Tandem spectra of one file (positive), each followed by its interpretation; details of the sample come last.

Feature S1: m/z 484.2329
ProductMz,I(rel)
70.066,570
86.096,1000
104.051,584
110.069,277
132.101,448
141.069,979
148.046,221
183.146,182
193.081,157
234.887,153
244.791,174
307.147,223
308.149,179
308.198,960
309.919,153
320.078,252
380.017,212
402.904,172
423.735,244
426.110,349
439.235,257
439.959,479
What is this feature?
Likely CN(CC=CC#CC(C)(C)COC1OC(C(=O)O)C(O)C(O)C1O)Cc1cccc2ccccc12 or a close isomer (C27H33NO7, [M+H]+). Confidence 0.71. It comes off at 6.8 min.
Chance of each structure for C27H33NO7 [M+H]+: 0.71 CN(CC=CC#CC(C)(C)COC1OC(C(=O)O)C(O)C(O)C1O)Cc1cccc2ccccc12; 0.29 none of these
Peak formulas, by exact mass: m/z 439.235 C26H33NO5+•; m/z 308.198 C21H26NO+; m/z 308.149 C16H22NO5+; m/z 307.147 C24H19+; m/z 141.069 C11H9+; m/z 132.101 C6H14NO2+; m/z 86.096 C5H12N+; m/z 70.066 C4H8N+

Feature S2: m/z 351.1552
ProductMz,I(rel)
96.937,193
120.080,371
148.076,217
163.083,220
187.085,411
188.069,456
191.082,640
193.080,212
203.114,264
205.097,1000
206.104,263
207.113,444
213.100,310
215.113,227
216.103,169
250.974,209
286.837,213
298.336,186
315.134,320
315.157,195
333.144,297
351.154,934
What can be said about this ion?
Neutral losses: H2O to 333.144, C6H10O4 to 205.097, C8H13NO5 to 148.076. Small ions: 120.080 C8H10N+. Formula: undetermined. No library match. It comes off at 7.1 min.

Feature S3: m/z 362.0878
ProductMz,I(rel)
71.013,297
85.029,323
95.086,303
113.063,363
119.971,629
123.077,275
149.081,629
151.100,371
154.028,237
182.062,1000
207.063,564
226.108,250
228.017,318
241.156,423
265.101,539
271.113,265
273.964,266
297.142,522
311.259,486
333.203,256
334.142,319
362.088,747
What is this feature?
Tentatively topiramate, CC1(C)OC2COC3(COS(N)(=O)=O)OC(C)(C)OC3C2O1 or a related isomer (C12H21NO8S, [M+Na]+). Confidence 0.61. It comes off at 6.8 min.
Chance of each structure for C12H21NO8S [M+Na]+: 0.61 topiramate, CC1(C)OC2COC3(COS(N)(=O)=O)OC(C)(C)OC3C2O1; 0.39 none of these
Peak formulas, by exact mass: m/z 362.088 C12H21NNaO8S+ precursor; m/z 271.113 C11H20NaO6+ (loss of CHNO2S); m/z 265.101 C12H18NaO5+ (loss of H3NO3S); m/z 228.017 C5H10NO7S+; m/z 226.108 C8H20NO4S+; m/z 182.062 C9H12NOS+; m/z 123.077 C6H12NaO+; m/z 95.086 C7H11+; m/z 85.029 C4H5O2+; m/z 71.013 C3H3O2+

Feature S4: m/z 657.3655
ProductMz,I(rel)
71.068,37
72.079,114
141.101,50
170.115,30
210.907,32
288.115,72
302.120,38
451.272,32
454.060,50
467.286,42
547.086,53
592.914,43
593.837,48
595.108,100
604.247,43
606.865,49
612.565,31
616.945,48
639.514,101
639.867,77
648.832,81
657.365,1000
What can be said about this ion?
Tentative composition C28H58NaO15+. This ion alone may not settle the call. It comes off at 6.9 min.

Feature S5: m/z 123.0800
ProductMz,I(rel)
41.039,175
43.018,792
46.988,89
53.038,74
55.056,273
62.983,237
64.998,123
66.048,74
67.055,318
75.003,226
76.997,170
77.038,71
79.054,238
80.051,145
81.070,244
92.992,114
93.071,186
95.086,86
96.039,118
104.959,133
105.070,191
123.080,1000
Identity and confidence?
C8H11O+; most likely C8H10O as [M+H]+. No structure assigned. Confidence 0.75. It comes off at 7.1 min.
Peak formulas, by exact mass: m/z 123.080 C8H11O+ precursor; m/z 105.070 C8H9+ (loss of H2O); m/z 93.071 C7H9+ (loss of CH2O); m/z 81.070 C6H9+ (loss of C2H2O); m/z 79.054 C6H7+ (loss of C2H4O); m/z 77.038 C6H5+ (loss of C2H6O); m/z 67.055 C5H7+ (loss of C3H4O); m/z 53.038 C4H5+ (loss of C4H6O); m/z 43.018 C2H3O+ (loss of C6H8); m/z 41.039 C3H5+ (loss of C5H6O)

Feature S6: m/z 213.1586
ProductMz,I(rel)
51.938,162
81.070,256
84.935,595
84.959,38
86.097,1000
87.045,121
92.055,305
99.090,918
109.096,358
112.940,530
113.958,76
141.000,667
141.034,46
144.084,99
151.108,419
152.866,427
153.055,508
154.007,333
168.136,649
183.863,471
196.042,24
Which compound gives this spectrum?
Neutral losses: CH3NO to 168.136. Small ions: 99.090 C5H11N2+, 87.045 C4H7O2+, 86.097 C5H12N+, 81.070 C6H9+. Formula: undetermined. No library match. It comes off at 6.8 min.

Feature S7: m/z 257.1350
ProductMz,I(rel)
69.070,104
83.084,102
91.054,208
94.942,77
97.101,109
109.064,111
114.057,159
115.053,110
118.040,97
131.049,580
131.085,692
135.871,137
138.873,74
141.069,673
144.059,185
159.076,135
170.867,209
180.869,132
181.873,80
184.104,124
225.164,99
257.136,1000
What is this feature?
Small ions: 141.069 C11H9+, 131.085 C10H11+, 115.053 C9H7+, 97.101 C7H13+, 91.054 C7H7+, 83.084 C6H11+, 69.070 C5H9+. Formula: undetermined. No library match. It comes off at 6.9 min.

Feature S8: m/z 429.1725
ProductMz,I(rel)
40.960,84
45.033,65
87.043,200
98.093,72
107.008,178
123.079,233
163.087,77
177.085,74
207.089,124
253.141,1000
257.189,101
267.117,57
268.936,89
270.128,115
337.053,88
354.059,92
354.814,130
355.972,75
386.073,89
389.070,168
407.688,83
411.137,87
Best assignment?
Neutral losses: C6H8O6 to 253.141. Small ions: 87.043 C4H7O2+, 45.033 C2H5O+. Formula: undetermined. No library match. It comes off at 7.2 min.

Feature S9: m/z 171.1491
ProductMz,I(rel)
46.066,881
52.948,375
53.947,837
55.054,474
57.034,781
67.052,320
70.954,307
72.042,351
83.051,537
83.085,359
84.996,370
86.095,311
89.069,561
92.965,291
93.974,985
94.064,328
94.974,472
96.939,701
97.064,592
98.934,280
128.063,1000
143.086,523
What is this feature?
Tentative composition C9H19N2O+. Some main peaks are unassigned, so the spectrum may be mixed. It comes off at 7.0 min.

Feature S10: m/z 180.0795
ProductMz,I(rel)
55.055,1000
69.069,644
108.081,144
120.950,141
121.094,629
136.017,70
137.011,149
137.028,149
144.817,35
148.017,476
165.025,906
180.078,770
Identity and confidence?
Small ions: 69.069 C5H9+. Formula: undetermined. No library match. It comes off at 6.9 min.

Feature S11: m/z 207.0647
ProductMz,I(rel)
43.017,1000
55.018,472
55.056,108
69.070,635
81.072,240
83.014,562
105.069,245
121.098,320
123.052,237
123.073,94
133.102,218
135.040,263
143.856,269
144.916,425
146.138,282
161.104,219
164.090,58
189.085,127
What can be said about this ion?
Tentative composition C11H11O4+. It comes off at 7.0 min.

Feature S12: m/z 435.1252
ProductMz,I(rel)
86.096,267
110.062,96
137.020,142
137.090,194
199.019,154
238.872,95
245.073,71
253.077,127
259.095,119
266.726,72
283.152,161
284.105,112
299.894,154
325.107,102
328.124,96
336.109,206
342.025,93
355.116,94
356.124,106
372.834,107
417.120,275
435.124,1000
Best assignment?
Small ions: 86.096 C5H12N+. Formula: undetermined. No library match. It comes off at 6.8 min.

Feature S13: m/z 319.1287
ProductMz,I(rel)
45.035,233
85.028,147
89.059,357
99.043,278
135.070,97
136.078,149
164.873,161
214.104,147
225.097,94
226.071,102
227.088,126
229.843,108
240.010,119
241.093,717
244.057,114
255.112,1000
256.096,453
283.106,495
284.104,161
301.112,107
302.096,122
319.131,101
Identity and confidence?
C16H19N2O5+; most likely C16H18N2O5 as [M+H]+. No structure assigned. Confidence 0.82. It comes off at 6.8 min.
Peak formulas, by exact mass: m/z 319.131 C16H19N2O5+ precursor; m/z 283.106 C16H15N2O3+ (loss of 2 H2O); m/z 256.096 C15H14NO3+ (loss of CH5NO2); m/z 255.112 C15H15N2O2+ (loss of CH2O2 + H2O); m/z 244.057 C13H10NO4+ (loss of C3H9NO); m/z 241.093 C11H15NO5+•; m/z 226.071 C10H12NO5+ (loss of C6H7N); m/z 99.043 C5H7O2+; m/z 89.059 C4H9O2+; m/z 85.028 C4H5O2+

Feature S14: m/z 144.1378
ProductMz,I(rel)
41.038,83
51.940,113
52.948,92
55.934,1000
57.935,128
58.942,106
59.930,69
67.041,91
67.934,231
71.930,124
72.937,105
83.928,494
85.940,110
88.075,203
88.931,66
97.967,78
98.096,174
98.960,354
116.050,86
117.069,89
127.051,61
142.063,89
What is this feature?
Neutral losses: C2H6O to 98.096, C4H8 to 88.075. Small ions: 98.096 C6H12N+, 88.075 C4H10NO+, 41.038 C3H5+. Formula: undetermined. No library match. It comes off at 6.9 min.

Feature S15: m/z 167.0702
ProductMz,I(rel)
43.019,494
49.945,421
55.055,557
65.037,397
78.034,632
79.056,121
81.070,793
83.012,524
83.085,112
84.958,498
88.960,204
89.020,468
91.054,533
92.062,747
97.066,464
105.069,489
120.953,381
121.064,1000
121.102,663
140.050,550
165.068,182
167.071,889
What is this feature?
Neutral losses: CH2O2 to 121.064, C3H2O3 to 81.070. Ranked ion formulas (unconfirmed): C9H11O3+, score 0.89. The first would be C9H10O3 as [M+H]+. Under C9H11O3+: fragment formulas: 121.064 C8H9O+, 105.069 C8H9+, 91.054 C7H7+, 83.085 C6H11+, 83.012 C4H3O2+, 81.070 C6H9+, 65.037 C5H5+, 55.055 C4H7+. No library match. It comes off at 7.0 min.

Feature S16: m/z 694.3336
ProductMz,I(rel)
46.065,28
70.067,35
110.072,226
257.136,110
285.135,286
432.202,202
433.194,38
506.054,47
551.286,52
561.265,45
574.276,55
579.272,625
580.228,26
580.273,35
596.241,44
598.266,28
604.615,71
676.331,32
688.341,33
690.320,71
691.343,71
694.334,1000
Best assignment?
C38H44N7O6+; most likely C38H43N7O6 as [M+H]+. No structure assigned. Class: Polypeptides. This scan alone may not settle the call. Confidence 0.92. It comes off at 7.0 min.
Peak formulas, by exact mass: m/z 694.334 C38H44N7O6+ precursor; m/z 596.241 C35H30N7O3+ (loss of C3H14O3); m/z 433.194 C23H25N6O3+; m/z 46.065 C2H8N+

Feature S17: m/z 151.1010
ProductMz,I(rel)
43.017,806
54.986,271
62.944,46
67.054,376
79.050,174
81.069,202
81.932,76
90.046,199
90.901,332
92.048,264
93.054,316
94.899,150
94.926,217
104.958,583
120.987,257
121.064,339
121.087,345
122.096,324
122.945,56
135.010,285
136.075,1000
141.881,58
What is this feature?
Formula: undetermined. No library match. It comes off at 6.9 min.

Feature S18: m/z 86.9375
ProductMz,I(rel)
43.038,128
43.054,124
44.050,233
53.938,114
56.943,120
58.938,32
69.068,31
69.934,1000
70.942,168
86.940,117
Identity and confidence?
Formula: undetermined. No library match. It comes off at 6.7 min.

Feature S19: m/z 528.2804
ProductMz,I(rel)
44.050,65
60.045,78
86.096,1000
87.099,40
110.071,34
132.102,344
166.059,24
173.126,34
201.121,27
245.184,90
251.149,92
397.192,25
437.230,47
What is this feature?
Small ions: 132.102 C6H14NO2+, 86.096 C5H12N+, 60.045 C2H6NO+, 44.050 C2H6N+. Formula: undetermined. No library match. It comes off at 6.8 min.

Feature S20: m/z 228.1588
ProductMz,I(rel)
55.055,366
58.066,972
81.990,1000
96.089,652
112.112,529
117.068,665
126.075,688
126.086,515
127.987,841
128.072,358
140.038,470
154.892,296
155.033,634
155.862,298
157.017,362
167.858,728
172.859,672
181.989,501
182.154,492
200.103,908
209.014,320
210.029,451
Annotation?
Tentative composition C12H22NO3+. Some main peaks are unassigned, so the spectrum may be mixed. It comes off at 7.0 min.

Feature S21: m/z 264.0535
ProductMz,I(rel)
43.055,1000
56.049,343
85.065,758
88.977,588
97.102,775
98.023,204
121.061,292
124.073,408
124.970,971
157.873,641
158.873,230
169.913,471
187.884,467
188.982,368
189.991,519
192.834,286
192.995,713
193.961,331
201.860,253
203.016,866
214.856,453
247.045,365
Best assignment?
Small ions: 98.023 C4H4NO2+, 97.102 C7H13+, 85.065 C5H9O+, 56.049 C3H6N+, 43.055 C3H7+. Formula: undetermined. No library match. It comes off at 6.8 min.

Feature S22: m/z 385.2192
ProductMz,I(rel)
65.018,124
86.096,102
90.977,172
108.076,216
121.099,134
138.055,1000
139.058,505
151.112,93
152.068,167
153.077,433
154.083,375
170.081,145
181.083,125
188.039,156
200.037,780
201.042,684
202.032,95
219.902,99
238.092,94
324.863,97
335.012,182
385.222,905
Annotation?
Small ions: 151.112 C10H15O+, 138.055 C7H8NO2+, 86.096 C5H12N+. Formula: undetermined. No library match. It comes off at 7.1 min.

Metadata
Species: Homo sapiens
Instrument: 6545 Q-TOF LC/MS
Study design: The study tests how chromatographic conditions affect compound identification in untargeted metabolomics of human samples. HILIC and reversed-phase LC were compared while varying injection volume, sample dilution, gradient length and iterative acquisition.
Sample: dose: 5 uL injection; method: reversed-phase LC
Study: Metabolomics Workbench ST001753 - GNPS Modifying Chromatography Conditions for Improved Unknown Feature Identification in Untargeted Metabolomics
